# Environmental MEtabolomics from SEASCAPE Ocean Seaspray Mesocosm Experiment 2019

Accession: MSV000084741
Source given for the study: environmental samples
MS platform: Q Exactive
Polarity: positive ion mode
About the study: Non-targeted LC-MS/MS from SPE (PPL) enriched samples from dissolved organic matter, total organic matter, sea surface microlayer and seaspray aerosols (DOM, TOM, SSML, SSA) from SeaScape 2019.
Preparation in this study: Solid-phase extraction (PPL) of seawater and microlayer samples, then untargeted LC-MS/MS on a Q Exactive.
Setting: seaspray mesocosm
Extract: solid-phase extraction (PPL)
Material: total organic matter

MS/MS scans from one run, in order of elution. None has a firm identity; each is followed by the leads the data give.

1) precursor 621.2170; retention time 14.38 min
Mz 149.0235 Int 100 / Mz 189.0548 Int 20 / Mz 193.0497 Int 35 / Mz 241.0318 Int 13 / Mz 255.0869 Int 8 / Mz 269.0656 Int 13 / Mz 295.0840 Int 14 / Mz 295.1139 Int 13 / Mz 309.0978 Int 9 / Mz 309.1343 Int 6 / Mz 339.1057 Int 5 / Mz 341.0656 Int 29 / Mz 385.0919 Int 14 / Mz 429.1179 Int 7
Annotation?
Tentative composition C30H37O14+.
Annotated peaks: 149.0235: C8H5O3+; 189.0548: C11H9O3+; 193.0497: C10H9O4+; 255.0869: C12H15O6+; 269.0656: C12H13O7+; 341.0656: C18H13O7+; 385.0919: C20H17O8+; 429.1179: C22H21O9+ (loss of C8H16O5)

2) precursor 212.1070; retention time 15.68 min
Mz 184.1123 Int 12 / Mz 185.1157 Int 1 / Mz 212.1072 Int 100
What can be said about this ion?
Ion C14H14NO+, likely [M+H]+ of C14H13NO; structure open.
Annotated peaks: 184.1123: C13H14N+ (loss of CO); 212.1072: C14H14NO+ (precursor)

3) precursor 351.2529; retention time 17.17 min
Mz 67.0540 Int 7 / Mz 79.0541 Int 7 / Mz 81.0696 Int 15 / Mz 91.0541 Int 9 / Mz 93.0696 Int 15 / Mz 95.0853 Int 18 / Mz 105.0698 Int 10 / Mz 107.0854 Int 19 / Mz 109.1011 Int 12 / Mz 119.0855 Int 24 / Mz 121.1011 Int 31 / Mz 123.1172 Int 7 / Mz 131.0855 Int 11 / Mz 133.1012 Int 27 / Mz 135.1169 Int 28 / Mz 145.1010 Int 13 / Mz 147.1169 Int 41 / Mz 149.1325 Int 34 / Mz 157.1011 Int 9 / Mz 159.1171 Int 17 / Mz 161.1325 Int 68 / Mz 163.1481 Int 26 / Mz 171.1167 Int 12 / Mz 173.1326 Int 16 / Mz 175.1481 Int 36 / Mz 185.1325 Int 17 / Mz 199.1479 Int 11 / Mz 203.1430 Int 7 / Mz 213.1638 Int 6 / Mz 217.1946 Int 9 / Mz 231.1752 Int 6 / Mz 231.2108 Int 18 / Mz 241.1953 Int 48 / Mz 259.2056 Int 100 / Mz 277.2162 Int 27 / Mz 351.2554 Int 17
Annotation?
Probably MG 18:4, C21H34O4, as [M+H]+.
Annotated peaks: 67.0540: C5H7+; 79.0541: C6H7+; 81.0696: C6H9+; 91.0541: C7H7+; 93.0696: C7H9+; 95.0853: C7H11+; 105.0698: C8H9+; 107.0854: C8H11+; 109.1011: C8H13+; 119.0855: C9H11+; 121.1011: C9H13+; 123.1172: C9H15+; 131.0855: C10H11+; 133.1012: C10H13+; 135.1169: C10H15+; 145.1010: C11H13+; 147.1169: C11H15+; 149.1325: C11H17+; 157.1011: C12H13+ (loss of C9H22O4); 159.1171: C12H15+ (loss of C9H20O4); 161.1325: C12H17+ (loss of C9H18O4); 163.1481: C12H19+ (loss of C9H16O4); 171.1167: C13H15+ (loss of C8H20O4); 173.1326: C13H17+ (loss of C8H18O4); 175.1481: C13H19+ (loss of C8H16O4); 185.1325: C14H17+ (loss of C7H18O4); 203.1430: C14H19O+ (loss of C7H16O3); 217.1946: C16H25+ (loss of C5H10O4); 231.2108: C17H27+ (loss of C4H8O4); 241.1953: C18H25+ (loss of C3H10O4); 259.2056: C18H27O+ (loss of C3H8O3); 277.2162: C18H29O2+ (loss of C3H6O2); 351.2554: C21H35O4+ (precursor)

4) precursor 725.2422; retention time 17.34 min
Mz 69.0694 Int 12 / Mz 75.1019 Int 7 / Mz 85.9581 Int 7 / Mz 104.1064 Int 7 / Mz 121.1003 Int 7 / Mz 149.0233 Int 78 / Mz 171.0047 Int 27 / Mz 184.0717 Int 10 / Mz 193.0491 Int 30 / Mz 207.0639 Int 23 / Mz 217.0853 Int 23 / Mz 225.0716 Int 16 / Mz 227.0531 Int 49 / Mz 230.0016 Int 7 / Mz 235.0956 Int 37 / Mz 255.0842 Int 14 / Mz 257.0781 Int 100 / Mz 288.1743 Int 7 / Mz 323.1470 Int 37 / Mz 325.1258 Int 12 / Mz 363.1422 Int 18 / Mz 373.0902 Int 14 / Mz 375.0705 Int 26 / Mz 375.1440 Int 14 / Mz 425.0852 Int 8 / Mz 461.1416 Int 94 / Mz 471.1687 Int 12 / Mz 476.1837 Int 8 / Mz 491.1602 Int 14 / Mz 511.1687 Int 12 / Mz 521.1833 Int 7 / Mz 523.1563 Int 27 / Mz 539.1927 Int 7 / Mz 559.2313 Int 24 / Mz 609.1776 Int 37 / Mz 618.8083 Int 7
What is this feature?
Small ions: 69.0694 C5H9+.

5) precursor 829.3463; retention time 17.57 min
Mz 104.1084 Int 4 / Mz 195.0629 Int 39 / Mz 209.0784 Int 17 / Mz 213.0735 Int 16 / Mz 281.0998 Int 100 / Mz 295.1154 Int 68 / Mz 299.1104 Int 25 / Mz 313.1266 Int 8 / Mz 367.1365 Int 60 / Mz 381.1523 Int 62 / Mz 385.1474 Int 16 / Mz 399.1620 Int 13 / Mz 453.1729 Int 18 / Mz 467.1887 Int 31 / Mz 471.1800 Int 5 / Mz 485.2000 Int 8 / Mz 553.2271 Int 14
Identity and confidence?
Tentative composition C37H58NaO19+.
Annotated peaks: 195.0629: C8H12NaO4+; 209.0784: C9H14NaO4+; 213.0735: C8H14NaO5+; 281.0998: C12H18NaO6+; 295.1154: C13H20NaO6+; 299.1104: C12H20NaO7+; 313.1266: C13H22NaO7+; 367.1365: C16H24NaO8+; 381.1523: C17H26NaO8+; 385.1474: C16H26NaO9+; 399.1620: C17H28NaO9+; 453.1729: C20H30NaO10+; 467.1887: C21H32NaO10+; 485.2000: C21H34NaO11+; 553.2271: C27H37O12+

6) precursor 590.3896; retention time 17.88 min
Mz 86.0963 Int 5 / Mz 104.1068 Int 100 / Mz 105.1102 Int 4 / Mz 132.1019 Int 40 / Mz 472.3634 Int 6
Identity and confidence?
Ranked ion formulas (unconfirmed): C30H56NO10+ (79% of fragment height). Assuming C30H56NO10+: peaks explained: 472.3634 C26H50NO6+, 132.1019 C6H14NO2+, 104.1068 C5H14NO+, 86.0963 C5H12N+.

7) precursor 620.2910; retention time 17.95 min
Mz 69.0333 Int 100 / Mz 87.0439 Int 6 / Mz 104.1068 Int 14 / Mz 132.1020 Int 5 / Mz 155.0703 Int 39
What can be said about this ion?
Tentative composition C28H46NO14+.
Annotated peaks: 69.0333: C4H5O+; 87.0439: C4H7O2+; 155.0703: C8H11O3+

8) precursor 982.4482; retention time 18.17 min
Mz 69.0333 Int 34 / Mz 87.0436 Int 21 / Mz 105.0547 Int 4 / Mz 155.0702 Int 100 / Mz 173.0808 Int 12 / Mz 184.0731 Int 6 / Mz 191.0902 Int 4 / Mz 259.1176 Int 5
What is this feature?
Ion C44H72NO23+, likely [M+NH4]+ of C44H68O23; structure open.
Candidates for C44H68O23 [M+NH4]+, with the chance of each: CC(O)CC(=O)OC(C)CC(=O)OC(C)CC(=O)OC(C)CC(=O)OC(C)CC(=O)OC(C)CC(=O)OC(C)CC(=O)OC(C)CC(=O)OC(C)CC(=O)OC(C)CC(=O)OC(C)CC(=O)O (in silico), p=0.19; none of these, p=0.81
Annotated peaks: 69.0333: C4H5O+; 87.0436: C4H7O2+; 105.0547: C4H9O3+; 155.0702: C8H11O3+; 173.0808: C8H13O4+; 259.1176: C12H19O6+
